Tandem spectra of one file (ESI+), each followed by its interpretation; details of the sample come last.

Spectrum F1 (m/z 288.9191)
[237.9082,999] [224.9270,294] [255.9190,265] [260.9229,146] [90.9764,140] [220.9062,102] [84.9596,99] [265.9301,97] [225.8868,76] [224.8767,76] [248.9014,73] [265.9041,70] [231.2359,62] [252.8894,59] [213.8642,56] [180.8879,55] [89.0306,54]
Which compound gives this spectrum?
Likely inorganic or metal-containing ion. Confidence 0.80. It comes off at 12.5 min.

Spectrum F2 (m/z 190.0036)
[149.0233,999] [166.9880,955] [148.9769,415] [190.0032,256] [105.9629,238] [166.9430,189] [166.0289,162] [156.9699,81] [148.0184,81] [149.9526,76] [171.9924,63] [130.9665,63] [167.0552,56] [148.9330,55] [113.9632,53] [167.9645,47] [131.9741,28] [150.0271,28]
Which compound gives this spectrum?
Likely inorganic or metal-containing ion. Confidence 0.80. It comes off at 12.5 min.

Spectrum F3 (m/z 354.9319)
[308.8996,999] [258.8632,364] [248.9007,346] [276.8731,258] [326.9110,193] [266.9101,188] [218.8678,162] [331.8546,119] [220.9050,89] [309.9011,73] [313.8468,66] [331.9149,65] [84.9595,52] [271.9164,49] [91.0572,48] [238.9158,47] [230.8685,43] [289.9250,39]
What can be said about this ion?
Likely inorganic or metal-containing ion. This scan alone may not settle the call. Confidence 0.78. It comes off at 12.6 min.

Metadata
Mass spectrometer: Q Exactive
Sample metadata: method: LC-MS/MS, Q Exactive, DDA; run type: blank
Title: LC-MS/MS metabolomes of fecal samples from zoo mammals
Tags: Feces
Accession: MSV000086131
